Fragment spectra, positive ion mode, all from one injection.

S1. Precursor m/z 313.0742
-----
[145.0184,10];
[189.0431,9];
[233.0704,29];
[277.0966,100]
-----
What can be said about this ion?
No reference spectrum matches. Tentative formulas, best first: C17H14ClN2O2+, score 0.19. Precursor loses HCl to 277.0966. Retention 5.6 min.

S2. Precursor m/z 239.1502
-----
[89.0595,100] C4H9O2+;
[100.9916,14];
[132.8788,12];
[135.9328,11];
[144.9120,10];
[149.0881,10];
[174.9294,10];
[174.9523,16];
[206.9778,11];
[220.9223,16]
-----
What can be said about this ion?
Best ion formula, uncertain: C10H23O6+. Retention 5.6 min.
Ranked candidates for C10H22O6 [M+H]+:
- 0.44 pentaethylene glycol, OCCOCCOCCOCCOCCO
- 0.56 not listed

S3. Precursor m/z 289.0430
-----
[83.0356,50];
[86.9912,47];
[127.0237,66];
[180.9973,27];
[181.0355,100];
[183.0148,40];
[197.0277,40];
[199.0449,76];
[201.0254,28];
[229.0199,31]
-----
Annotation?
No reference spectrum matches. Tentative formulas, best first: C8H9N4O8+, score 0.48. Precursor loses C2H4O2 to 229.0199. Retention 5.6 min.

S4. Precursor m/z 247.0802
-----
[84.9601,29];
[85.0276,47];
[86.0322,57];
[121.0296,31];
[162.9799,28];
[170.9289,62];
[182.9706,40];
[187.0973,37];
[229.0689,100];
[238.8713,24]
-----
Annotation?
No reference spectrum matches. No formula scored well. Precursor loses H2O to 229.0689. Retention 5.6 min.

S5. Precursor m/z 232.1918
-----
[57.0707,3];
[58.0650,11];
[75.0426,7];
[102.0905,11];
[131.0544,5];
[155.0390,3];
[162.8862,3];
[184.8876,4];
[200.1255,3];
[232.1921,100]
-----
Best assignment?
Best ion formula, uncertain: C12H26NO3+. Retention 5.8 min.

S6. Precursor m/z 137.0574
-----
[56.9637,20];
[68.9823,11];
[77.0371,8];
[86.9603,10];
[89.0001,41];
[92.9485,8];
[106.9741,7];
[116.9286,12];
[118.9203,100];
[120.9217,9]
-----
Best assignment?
Best ion formula, uncertain: C6H10NaO2+. This ion alone may not settle the call. Some main peaks are unassigned, so the spectrum may be mixed. Retention 6.0 min.

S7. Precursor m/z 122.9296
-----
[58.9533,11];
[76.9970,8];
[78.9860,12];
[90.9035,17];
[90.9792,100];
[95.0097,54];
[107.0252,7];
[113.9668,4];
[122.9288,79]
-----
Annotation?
Likely inorganic or metal-containing ion. Retention 6.1 min.

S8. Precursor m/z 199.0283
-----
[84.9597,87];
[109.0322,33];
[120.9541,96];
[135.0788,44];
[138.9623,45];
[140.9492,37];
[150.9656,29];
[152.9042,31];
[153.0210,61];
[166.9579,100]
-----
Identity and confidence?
Likely inorganic or metal-containing ion. Retention 6.1 min.

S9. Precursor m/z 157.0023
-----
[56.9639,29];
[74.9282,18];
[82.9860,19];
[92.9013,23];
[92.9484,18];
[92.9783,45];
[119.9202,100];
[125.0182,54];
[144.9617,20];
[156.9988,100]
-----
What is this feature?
Likely inorganic or metal-containing ion. Retention 6.3 min.

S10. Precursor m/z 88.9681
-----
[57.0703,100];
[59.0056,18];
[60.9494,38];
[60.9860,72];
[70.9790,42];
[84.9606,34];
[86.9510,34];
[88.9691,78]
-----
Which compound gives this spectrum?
Likely inorganic or metal-containing ion. Retention 6.4 min.

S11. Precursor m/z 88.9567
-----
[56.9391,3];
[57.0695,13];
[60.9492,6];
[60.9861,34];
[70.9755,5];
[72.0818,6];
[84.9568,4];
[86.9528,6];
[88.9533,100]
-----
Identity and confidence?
Likely inorganic or metal-containing ion. Retention 6.6 min.

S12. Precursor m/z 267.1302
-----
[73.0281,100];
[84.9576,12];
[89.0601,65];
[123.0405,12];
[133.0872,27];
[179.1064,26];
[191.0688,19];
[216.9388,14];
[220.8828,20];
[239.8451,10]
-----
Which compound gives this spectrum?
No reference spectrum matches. No formula scored well. Retention 6.6 min.

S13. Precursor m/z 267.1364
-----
[73.0294,100] C3H5O2+;
[85.0662,12];
[89.0592,60] C4H9O2+;
[107.0742,19] C7H9N+•;
[179.1064,49] C11H15O2+;
[206.9888,15];
[216.9399,19];
[217.8864,15];
[220.8847,28];
[221.1111,18]
-----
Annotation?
Best ion formula, uncertain: C13H19N2O4+. This spectrum alone may not be enough to confirm it. Retention 6.6 min.

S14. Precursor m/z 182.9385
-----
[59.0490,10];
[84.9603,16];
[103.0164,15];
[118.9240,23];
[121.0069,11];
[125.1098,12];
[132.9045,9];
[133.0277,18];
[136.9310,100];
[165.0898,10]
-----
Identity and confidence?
Best ion formula, uncertain: C5H2ClNaO2P+. A better scan would help confirm this. Some main peaks are unassigned, so the spectrum may be mixed. Retention 6.7 min.

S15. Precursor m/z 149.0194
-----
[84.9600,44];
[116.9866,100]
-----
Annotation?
Likely inorganic or metal-containing ion. Retention 6.8 min.

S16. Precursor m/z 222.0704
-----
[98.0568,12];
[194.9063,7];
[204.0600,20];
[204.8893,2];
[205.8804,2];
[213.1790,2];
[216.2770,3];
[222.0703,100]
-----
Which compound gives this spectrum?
Best ion formula, uncertain: C10H12N3OS+. A better scan would help confirm this. Retention 7.0 min.

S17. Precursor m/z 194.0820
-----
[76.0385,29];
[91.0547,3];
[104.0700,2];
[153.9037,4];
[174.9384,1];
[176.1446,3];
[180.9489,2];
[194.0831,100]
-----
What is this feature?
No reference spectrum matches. Tentative formulas, best first: C10H12NO3+, score 0.87. The first would be C10H11NO3 as [M+H]+. If C10H12NO3+: peaks explained: 91.0547 C7H7+, 76.0385 C2H6NO2+. Retention 7.1 min.

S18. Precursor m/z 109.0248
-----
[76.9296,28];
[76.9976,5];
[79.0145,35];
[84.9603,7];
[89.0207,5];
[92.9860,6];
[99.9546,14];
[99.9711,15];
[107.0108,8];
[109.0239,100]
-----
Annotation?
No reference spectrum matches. No formula scored well. Precursor loses CH2O to 79.0145, CH4O to 76.9976. Retention 7.2 min.

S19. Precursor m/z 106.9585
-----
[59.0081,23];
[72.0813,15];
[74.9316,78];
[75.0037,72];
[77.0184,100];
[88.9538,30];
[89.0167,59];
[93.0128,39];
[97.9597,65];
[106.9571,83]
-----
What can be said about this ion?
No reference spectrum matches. No formula scored well. Precursor loses CH4O to 74.9316. Retention 7.2 min.

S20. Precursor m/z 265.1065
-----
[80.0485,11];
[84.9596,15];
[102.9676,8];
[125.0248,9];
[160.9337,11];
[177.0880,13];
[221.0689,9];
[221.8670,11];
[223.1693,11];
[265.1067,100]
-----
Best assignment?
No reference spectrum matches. No formula scored well. Retention 7.2 min.

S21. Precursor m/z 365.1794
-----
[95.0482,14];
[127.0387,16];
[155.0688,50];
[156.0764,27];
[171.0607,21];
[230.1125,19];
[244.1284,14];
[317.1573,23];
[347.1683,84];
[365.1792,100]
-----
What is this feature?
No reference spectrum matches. No formula scored well. Precursor loses H2O to 347.1683. Retention 7.3 min.

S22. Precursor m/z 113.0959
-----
[55.0555,24];
[56.9394,10];
[64.9977,28];
[65.0392,12] C5H5+;
[67.0561,18];
[73.0036,8];
[74.9287,11];
[76.9302,14];
[95.0854,100] C7H11+;
[113.0971,95] C7H13O+ (precursor)
-----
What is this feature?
Ion C7H13O+, likely [M+H]+ of C7H12O; structure open. A better scan would help confirm this. Retention 7.4 min.
Ranked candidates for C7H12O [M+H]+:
- 0.26 2-methylcyclohexanone, CC1CCCCC1=O
- 0.10 5-Methyl-5-hexen-2-one, C=C(C)CCC(C)=O
- 0.05 1-methyl-2-methylidenecyclopentan-1-ol, C=C1CCCC1(C)O
- 0.59 not listed

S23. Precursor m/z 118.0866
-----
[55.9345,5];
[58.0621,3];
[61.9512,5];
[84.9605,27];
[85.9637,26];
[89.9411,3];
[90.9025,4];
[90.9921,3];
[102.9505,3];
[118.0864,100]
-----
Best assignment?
Likely inorganic or metal-containing ion. Retention 7.5 min.

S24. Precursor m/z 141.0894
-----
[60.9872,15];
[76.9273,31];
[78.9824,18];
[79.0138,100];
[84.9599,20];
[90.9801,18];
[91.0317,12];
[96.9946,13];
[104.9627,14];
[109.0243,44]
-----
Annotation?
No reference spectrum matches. No formula scored well. Retention 7.6 min.

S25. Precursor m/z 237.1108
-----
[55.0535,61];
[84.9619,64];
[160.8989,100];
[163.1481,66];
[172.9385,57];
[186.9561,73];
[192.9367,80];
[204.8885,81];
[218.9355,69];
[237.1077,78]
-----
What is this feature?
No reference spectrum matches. No formula scored well. Retention 7.6 min.

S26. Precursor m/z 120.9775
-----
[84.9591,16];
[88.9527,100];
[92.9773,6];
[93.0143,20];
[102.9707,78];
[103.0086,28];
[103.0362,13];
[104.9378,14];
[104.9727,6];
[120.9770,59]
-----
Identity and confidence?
Likely inorganic or metal-containing ion. Retention 7.7 min.

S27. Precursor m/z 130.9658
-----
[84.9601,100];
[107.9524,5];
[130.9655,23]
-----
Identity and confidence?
Likely inorganic or metal-containing ion. A better scan would help confirm this. Retention 7.7 min.

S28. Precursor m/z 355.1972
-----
[73.0286,42] C3H5O2+;
[89.0606,100] C4H9O2+;
[133.0867,40] C6H13O3+;
[249.1458,4];
[253.1389,6];
[284.9644,6];
[290.8603,4];
[294.8811,5];
[311.8895,8]
-----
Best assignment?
Tentatively O=C(O)CCOCCOCCOCCOCCOCCOCCO (C15H30O9, [M+H]+). A better scan would help confirm this. Retention 7.8 min.
Ranked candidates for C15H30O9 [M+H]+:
- 0.65 O=C(O)CCOCCOCCOCCOCCOCCOCCO
- 0.35 not listed

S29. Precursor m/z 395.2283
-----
[87.0445,100] C4H7O2+;
[89.0579,11];
[113.0600,5] C6H9O2+;
[117.0873,9];
[186.1291,7];
[244.8922,6];
[256.0349,7];
[330.8457,7];
[344.9038,8]
-----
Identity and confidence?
Ion C18H35O9+, likely [M+H]+ of C18H34O9; structure open. A better scan would help confirm this. Retention 8.2 min.
Ranked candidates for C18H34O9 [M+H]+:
- 0.12 C=COCCOCCOCCOCCOCCOCCOCCOC(C)=O
- 0.04 C=COCCOCCOCCOCCOCCOCCOCCC(=O)OC
- 0.03 C#COCCOCCOCCOCCOCCOCCOCCOCCO
- 0.81 not listed

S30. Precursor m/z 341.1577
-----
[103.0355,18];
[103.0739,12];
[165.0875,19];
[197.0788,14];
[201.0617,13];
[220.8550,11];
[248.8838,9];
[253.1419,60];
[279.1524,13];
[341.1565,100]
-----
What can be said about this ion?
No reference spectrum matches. No formula scored well. Retention 8.2 min.

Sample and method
MS platform: 6545 Q-TOF LC/MS
Sample: run type: pooled QC
Dataset: Metadata upload MSV000089900 -GNPS - Untargeted metabolomics of mice BALF (treatment of ARDS with engineered EVs) (POSITIVE mode)
Keywords: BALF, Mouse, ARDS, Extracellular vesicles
